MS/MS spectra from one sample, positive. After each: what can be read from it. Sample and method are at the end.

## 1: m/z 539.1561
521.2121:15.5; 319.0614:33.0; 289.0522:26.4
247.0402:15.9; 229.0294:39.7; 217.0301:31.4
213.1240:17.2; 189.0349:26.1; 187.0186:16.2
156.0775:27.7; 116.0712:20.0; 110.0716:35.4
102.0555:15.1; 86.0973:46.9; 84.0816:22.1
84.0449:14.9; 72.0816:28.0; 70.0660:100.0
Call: Fragments with one fitting formula: 156.0775 C6H10N3O2+, 116.0712 C5H10NO2+, 110.0716 C5H8N3+, 102.0555 C4H8NO2+, 86.0973 C5H12N+, 84.0816 C5H10N+, 84.0449 C4H6NO+, 72.0816 C4H10N+, 70.0660 C4H8N+. Commonly read as 110.0716 (histidine immonium), 86.0973 (leucine or isoleucine immonium), 84.0816 (lysine or pipecolate immonium), though other structures fit. Formula candidates: C29H23N4O7+ (score 0.09, explains 96%). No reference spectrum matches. RT 6.6 min.

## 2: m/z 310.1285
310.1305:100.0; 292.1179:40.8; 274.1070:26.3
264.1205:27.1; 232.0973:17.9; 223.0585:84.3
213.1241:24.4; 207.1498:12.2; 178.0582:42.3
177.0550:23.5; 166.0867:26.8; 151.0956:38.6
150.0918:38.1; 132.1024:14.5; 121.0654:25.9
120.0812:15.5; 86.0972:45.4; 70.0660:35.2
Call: Ion formula probably C15H20NO6+. Estimated probability 0.84. RT 6.6 min.
Peak formulas, by exact mass: 70.0660 C4H8N+; 86.0972 C5H12N+; 120.0812 C8H10N+; 121.0654 C8H9O+; 132.1024 C6H14NO2+; 150.0918 C9H12NO+; 166.0867 C9H12NO2+; 177.0550 C10H9O3+; 232.0973 C13H14NO3+ (loss of C2H6O3); 310.1305 C15H20NO6+ precursor

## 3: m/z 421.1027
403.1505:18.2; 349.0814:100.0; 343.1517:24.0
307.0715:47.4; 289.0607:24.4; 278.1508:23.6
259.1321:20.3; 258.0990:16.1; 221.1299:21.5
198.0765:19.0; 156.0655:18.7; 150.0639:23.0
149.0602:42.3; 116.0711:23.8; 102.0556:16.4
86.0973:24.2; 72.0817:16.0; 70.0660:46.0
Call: Fragments with one fitting formula: 116.0711 C5H10NO2+, 102.0556 C4H8NO2+, 86.0973 C5H12N+, 72.0817 C4H10N+, 70.0660 C4H8N+. Commonly read as 86.0973 (leucine or isoleucine immonium), 70.0660 (proline immonium), though other structures fit. No formula scored well. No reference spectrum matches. RT 6.6 min.

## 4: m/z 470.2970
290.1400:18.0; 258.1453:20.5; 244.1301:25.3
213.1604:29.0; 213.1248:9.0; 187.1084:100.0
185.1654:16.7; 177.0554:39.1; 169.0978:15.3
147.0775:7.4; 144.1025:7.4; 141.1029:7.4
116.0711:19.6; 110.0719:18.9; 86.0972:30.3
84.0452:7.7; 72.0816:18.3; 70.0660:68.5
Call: Ion formula probably C22H40N5O6+. Estimated probability 0.53. RT 6.6 min.
Peak formulas, by exact mass: 70.0660 C4H8N+; 72.0816 C4H10N+; 84.0452 C4H6NO+; 86.0972 C5H12N+; 110.0719 C5H8N3+; 116.0711 C5H10NO2+; 141.1029 C7H13N2O+; 144.1025 C7H14NO2+; 147.0775 C5H11N2O3+; 169.0978 C8H13N2O2+; 177.0554 C10H9O3+; 185.1654 C10H21N2O+; 187.1084 C8H15N2O3+; 213.1248 C10H17N2O3+; 213.1604 C11H21N2O2+; 244.1301 C10H18N3O4+; 258.1453 C11H20N3O4+

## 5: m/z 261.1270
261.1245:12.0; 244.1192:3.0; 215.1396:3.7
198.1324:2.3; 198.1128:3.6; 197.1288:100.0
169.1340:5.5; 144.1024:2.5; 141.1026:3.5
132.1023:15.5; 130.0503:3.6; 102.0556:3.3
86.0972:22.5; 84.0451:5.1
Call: Likely formula C11H20N2O3S ([M+H]+, ion C11H21N2O3S+). Estimated probability 0.71. RT 6.6 min.
Peak formulas, by exact mass: 84.0451 C4H6NO+; 86.0972 C5H12N+; 132.1023 C6H14NO2+; 169.1340 C9H17N2O+ (loss of C2H4O2S); 197.1288 C10H17N2O2+ (loss of CH4OS)

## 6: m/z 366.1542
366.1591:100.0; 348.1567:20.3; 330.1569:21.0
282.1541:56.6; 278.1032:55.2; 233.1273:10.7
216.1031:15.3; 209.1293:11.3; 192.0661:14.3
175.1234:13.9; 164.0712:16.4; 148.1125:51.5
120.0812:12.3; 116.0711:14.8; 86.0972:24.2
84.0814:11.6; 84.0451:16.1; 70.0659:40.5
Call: Fragments with one fitting formula: 148.1125 C10H14N+, 120.0812 C8H10N+, 116.0711 C5H10NO2+, 86.0972 C5H12N+, 84.0814 C5H10N+, 84.0451 C4H6NO+, 70.0659 C4H8N+. Commonly read as 120.0812 (phenylalanine immonium), 86.0972 (leucine or isoleucine immonium), 84.0814 (lysine or pipecolate immonium), though other structures fit. No formula scored well. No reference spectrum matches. RT 6.6 min.

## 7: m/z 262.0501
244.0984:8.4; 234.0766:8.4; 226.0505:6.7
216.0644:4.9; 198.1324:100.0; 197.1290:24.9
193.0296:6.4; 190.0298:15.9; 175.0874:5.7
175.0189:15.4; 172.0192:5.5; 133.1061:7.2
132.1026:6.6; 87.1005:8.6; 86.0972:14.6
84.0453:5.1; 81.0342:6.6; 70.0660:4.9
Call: Fragments with one fitting formula: 86.0972 C5H12N+, 84.0453 C4H6NO+, 81.0342 C5H5O+. No formula scored well. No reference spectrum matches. RT 6.6 min.

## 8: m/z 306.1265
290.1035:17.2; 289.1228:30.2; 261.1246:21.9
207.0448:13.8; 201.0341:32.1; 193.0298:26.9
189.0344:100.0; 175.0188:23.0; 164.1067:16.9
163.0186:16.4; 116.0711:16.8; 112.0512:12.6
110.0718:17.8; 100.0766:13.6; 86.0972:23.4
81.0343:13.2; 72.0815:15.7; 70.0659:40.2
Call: Fragments with one fitting formula: 116.0711 C5H10NO2+, 112.0512 C4H6N3O+, 110.0718 C5H8N3+, 100.0766 C5H10NO+, 86.0972 C5H12N+, 81.0343 C5H5O+, 72.0815 C4H10N+, 70.0659 C4H8N+. Commonly read as 110.0718 (histidine immonium), 86.0972 (leucine or isoleucine immonium), 70.0659 (proline immonium), though other structures fit. No formula scored well. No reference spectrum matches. RT 6.6 min.

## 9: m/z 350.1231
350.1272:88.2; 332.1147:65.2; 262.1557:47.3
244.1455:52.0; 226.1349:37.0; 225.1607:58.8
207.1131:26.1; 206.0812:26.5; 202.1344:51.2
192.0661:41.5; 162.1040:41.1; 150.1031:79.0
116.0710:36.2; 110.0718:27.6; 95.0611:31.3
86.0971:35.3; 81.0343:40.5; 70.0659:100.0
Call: Mass differences fit H2O to 332.1147. Fragments with one fitting formula: 150.1031 C8H12N3+, 116.0710 C5H10NO2+, 110.0718 C5H8N3+, 95.0611 C5H7N2+, 86.0971 C5H12N+, 81.0343 C5H5O+, 70.0659 C4H8N+. Commonly read as 110.0718 (histidine immonium), 86.0971 (leucine or isoleucine immonium), 70.0659 (proline immonium), though other structures fit. No formula scored well. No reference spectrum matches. RT 6.6 min.

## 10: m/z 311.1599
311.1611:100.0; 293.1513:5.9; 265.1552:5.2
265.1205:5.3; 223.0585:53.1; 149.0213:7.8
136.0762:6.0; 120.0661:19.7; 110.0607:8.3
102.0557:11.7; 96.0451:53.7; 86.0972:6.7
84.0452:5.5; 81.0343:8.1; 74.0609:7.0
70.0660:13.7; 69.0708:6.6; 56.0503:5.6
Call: Likely formula C15H22N2O5 ([M+H]+, ion C15H23N2O5+). Estimated probability 0.78. RT 6.6 min.
Peak formulas, by exact mass: 56.0503 C3H6N+; 69.0708 C5H9+; 70.0660 C4H8N+; 74.0609 C3H8NO+; 81.0343 C5H5O+; 84.0452 C4H6NO+; 86.0972 C5H12N+; 96.0451 C5H6NO+; 102.0557 C4H8NO2+; 110.0607 C6H8NO+; 120.0661 C4H10NO3+; 136.0762 C8H10NO+; 265.1552 C14H21N2O3+ (loss of CH2O2); 293.1513 C15H21N2O4+ (loss of H2O); 311.1611 C15H23N2O5+ precursor

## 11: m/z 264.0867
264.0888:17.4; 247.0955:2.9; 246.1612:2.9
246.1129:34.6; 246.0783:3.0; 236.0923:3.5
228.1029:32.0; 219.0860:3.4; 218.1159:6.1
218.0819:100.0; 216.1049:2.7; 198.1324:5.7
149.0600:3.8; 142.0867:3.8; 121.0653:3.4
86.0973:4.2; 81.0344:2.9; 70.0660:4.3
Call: Ion formula probably C13H14NO5+. Estimated probability 0.88. RT 6.6 min.
Peak formulas, by exact mass: 70.0660 C4H8N+; 218.0819 C12H12NO3+ (loss of CH2O2); 264.0888 C13H14NO5+ precursor

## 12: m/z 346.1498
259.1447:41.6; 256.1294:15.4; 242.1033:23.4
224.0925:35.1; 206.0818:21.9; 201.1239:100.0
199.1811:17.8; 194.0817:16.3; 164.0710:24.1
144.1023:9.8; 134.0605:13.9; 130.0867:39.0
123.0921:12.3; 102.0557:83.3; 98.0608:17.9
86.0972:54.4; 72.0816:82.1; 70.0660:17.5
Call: Ion formula probably C15H24NO8+. Estimated probability 0.55. RT 6.6 min.
Peak formulas, by exact mass: 70.0660 C4H8N+; 72.0816 C4H10N+; 86.0972 C5H12N+; 98.0608 C5H8NO+; 102.0557 C4H8NO2+; 130.0867 C6H12NO2+; 134.0605 C8H8NO+; 144.1023 C7H14NO2+; 164.0710 C9H10NO2+; 194.0817 C10H12NO3+; 224.0925 C11H14NO4+; 242.1033 C11H16NO5+

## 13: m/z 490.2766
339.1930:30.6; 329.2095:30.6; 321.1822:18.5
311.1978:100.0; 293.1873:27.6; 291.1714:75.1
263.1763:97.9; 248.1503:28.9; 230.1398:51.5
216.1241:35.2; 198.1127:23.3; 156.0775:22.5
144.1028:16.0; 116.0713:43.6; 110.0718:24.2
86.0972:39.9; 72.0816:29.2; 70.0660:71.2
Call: Fragments with one fitting formula: 156.0775 C6H10N3O2+, 144.1028 C7H14NO2+, 116.0713 C5H10NO2+, 110.0718 C5H8N3+, 86.0972 C5H12N+, 72.0816 C4H10N+, 70.0660 C4H8N+. Commonly read as 110.0718 (histidine immonium), 86.0972 (leucine or isoleucine immonium), 70.0660 (proline immonium), though other structures fit. No formula scored well. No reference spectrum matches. RT 6.6 min.

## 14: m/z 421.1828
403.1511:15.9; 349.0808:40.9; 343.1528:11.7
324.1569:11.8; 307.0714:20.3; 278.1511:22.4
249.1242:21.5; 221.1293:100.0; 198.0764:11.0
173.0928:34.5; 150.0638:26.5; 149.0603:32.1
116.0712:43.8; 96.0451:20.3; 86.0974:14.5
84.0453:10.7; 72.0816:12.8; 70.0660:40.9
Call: Fragments with one fitting formula: 173.0928 C7H13N2O3+, 116.0712 C5H10NO2+, 96.0451 C5H6NO+, 86.0974 C5H12N+, 84.0453 C4H6NO+, 72.0816 C4H10N+, 70.0660 C4H8N+. Commonly read as 70.0660 (proline immonium), though other structures fit. Formula candidates: C18H25N6O6+ (score 0.23, explains 93%). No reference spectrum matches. RT 6.7 min.

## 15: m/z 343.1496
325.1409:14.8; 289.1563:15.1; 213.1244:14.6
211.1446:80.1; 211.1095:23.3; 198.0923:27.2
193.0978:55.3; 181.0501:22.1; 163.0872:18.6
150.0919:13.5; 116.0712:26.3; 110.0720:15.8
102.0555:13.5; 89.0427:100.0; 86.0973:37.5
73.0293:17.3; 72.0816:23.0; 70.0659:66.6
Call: Ion formula probably C15H23N2O7+. This ion alone may not settle the call. Estimated probability 0.72. RT 6.7 min.
Peak formulas, by exact mass: 70.0659 C4H8N+; 72.0816 C4H10N+; 73.0293 C3H5O2+; 86.0973 C5H12N+; 102.0555 C4H8NO2+; 116.0712 C5H10NO2+; 150.0919 C9H12NO+; 163.0872 C9H11N2O+; 181.0501 C9H9O4+; 193.0978 C10H13N2O2+; 198.0923 C13H12NO+; 211.1095 C10H15N2O3+; 211.1446 C11H19N2O2+; 213.1244 C10H17N2O3+; 325.1409 C15H21N2O6+ (loss of H2O)

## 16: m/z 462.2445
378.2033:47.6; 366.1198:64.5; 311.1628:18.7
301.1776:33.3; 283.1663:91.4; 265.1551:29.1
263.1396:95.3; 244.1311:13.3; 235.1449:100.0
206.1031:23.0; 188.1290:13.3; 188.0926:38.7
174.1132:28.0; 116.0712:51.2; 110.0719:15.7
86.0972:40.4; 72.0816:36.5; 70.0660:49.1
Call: Ion formula probably C20H36N3O9+. Estimated probability 0.88. RT 6.7 min.
Peak formulas, by exact mass: 70.0660 C4H8N+; 72.0816 C4H10N+; 86.0972 C5H12N+; 110.0719 C5H8N3+; 116.0712 C5H10NO2+; 174.1132 C8H16NO3+; 188.0926 C8H14NO4+; 188.1290 C9H18NO3+; 206.1031 C8H16NO5+; 235.1449 C13H19N2O2+; 244.1311 C10H18N3O4+; 265.1551 C14H21N2O3+; 283.1663 C14H23N2O4+; 301.1776 C14H25N2O5+; 378.2033 C19H28N3O5+ (loss of CH8O4)

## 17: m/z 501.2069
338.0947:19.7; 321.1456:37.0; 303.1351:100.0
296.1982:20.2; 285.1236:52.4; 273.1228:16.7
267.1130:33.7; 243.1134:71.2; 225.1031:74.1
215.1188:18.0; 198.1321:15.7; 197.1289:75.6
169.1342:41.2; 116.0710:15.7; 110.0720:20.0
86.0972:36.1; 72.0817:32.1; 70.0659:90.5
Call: Mass differences fit C6H12O6 to 321.1456. Fragments with one fitting formula: 169.1342 C9H17N2O+, 116.0710 C5H10NO2+, 110.0720 C5H8N3+, 86.0972 C5H12N+, 72.0817 C4H10N+, 70.0659 C4H8N+. Commonly read as 110.0720 (histidine immonium), 86.0972 (leucine or isoleucine immonium), 70.0659 (proline immonium), though other structures fit. No formula scored well. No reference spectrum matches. RT 6.7 min.

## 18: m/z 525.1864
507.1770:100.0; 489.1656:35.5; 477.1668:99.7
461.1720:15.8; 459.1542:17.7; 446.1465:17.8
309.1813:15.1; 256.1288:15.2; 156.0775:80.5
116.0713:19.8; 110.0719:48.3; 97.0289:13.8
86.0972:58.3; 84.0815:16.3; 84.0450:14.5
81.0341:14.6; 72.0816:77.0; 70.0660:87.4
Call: Mass differences fit CH2O2 + H2O to 461.1720. Fragments with one fitting formula: 156.0775 C6H10N3O2+, 116.0713 C5H10NO2+, 110.0719 C5H8N3+, 97.0289 C5H5O2+, 86.0972 C5H12N+, 84.0815 C5H10N+, 84.0450 C4H6NO+, 81.0341 C5H5O+, 72.0816 C4H10N+, 70.0660 C4H8N+. Commonly read as 110.0719 (histidine immonium), 86.0972 (leucine or isoleucine immonium), 84.0815 (lysine or pipecolate immonium), though other structures fit. No formula scored well. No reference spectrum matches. RT 6.7 min.

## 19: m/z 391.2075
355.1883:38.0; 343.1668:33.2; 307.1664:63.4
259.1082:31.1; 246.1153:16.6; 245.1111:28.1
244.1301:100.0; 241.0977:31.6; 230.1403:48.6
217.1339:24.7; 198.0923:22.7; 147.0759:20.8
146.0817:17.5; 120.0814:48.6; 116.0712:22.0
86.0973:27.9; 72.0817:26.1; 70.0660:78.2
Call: Mass differences fit 2 H2O to 355.1883. Fragments with one fitting formula: 146.0817 C6H12NO3+, 120.0814 C8H10N+, 116.0712 C5H10NO2+, 86.0973 C5H12N+, 72.0817 C4H10N+, 70.0660 C4H8N+. Commonly read as 120.0814 (phenylalanine immonium), 86.0973 (leucine or isoleucine immonium), 70.0660 (proline immonium), though other structures fit. No formula scored well. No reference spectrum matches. RT 6.7 min.

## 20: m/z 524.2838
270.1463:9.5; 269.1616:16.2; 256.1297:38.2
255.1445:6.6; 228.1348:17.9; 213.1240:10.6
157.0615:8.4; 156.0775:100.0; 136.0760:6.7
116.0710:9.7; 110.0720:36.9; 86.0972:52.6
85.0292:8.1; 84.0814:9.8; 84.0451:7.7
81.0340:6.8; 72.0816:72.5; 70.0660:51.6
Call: Fragments with one fitting formula: 157.0615 C6H9N2O3+, 156.0775 C6H10N3O2+, 136.0760 C8H10NO+, 116.0710 C5H10NO2+, 110.0720 C5H8N3+, 86.0972 C5H12N+, 85.0292 C4H5O2+, 84.0814 C5H10N+, 84.0451 C4H6NO+, 81.0340 C5H5O+, 72.0816 C4H10N+, 70.0660 C4H8N+. Commonly read as 110.0720 (histidine immonium), 86.0972 (leucine or isoleucine immonium), 70.0660 (proline immonium), though other structures fit. No formula scored well. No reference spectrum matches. RT 6.7 min.

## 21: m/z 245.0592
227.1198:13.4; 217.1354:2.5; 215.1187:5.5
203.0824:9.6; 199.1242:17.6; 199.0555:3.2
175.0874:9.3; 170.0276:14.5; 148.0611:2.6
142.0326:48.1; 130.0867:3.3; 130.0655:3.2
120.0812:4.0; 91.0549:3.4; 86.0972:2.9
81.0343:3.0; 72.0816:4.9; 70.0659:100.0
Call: Ion formula probably C9H13N2O4S+. Estimated probability 0.54. RT 6.7 min.
Peak formulas, by exact mass: 70.0659 C4H8N+; 72.0816 C4H10N+; 120.0812 C8H10N+; 142.0326 C6H8NOS+; 170.0276 C7H8NO2S+ (loss of C2H5NO2)

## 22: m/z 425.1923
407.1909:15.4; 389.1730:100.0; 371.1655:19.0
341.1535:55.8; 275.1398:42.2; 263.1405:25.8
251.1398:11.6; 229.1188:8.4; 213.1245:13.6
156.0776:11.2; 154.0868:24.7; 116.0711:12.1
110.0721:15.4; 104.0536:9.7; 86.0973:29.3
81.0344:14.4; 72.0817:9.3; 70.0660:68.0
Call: Mass differences fit 2 H2O to 389.1730, C6H10O5 to 263.1405. Fragments with one fitting formula: 156.0776 C6H10N3O2+, 154.0868 C8H12NO2+, 116.0711 C5H10NO2+, 110.0721 C5H8N3+, 86.0973 C5H12N+, 81.0344 C5H5O+, 72.0817 C4H10N+, 70.0660 C4H8N+. Commonly read as 110.0721 (histidine immonium), 86.0973 (leucine or isoleucine immonium), 70.0660 (proline immonium), though other structures fit. No formula scored well. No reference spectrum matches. RT 6.7 min.

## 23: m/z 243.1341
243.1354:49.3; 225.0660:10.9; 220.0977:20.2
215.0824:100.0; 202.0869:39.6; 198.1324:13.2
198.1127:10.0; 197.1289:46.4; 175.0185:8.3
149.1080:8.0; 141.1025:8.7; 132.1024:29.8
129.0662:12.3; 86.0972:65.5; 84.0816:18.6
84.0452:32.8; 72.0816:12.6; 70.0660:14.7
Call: Composition C11H19N2O4+; not identified further. Estimated probability 1.00. RT 6.7 min.
Peak formulas, by exact mass: 70.0660 C4H8N+; 72.0816 C4H10N+; 84.0452 C4H6NO+; 84.0816 C5H10N+; 86.0972 C5H12N+; 129.0662 C5H9N2O2+; 132.1024 C6H14NO2+; 141.1025 C7H13N2O+; 149.1080 C9H13N2+ (loss of C2H6O4); 197.1289 C10H17N2O2+ (loss of CH2O2); 198.1127 C10H16NO3+ (loss of CH3NO); 243.1354 C11H19N2O4+ precursor

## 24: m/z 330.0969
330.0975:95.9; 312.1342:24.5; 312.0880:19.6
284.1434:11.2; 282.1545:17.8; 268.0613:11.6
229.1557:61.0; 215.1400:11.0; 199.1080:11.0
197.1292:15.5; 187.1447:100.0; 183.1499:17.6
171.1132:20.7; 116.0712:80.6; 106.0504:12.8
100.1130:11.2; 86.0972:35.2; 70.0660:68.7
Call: Ion formula probably C17H16NO6+. This ion alone may not settle the call. RT 6.7 min.

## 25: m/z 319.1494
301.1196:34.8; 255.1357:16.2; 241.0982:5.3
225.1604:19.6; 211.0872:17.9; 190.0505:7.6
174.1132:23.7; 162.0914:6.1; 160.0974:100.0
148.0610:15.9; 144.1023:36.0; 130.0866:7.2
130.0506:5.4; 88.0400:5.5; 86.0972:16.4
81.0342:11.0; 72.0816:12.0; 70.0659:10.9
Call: Mass differences fit CH2O2 + H2O to 255.1357. Fragments with one fitting formula: 174.1132 C8H16NO3+, 160.0974 C7H14NO3+, 148.0610 C5H10NO4+, 144.1023 C7H14NO2+, 130.0866 C6H12NO2+, 130.0506 C5H8NO3+, 88.0400 C3H6NO2+, 86.0972 C5H12N+, 81.0342 C5H5O+, 72.0816 C4H10N+, 70.0659 C4H8N+. Commonly read as 86.0972 (leucine or isoleucine immonium), though other structures fit. No formula scored well. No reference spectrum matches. RT 6.7 min.

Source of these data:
Source given for the study: cereal vinegar sediment (food)
Mass spectrometer: Q Exactive HF-X
This injection: material: cereal vinegar sediment; method: positive mode, HSS T3, Q Exactive HF-X; extract: 80% methanol
Dataset: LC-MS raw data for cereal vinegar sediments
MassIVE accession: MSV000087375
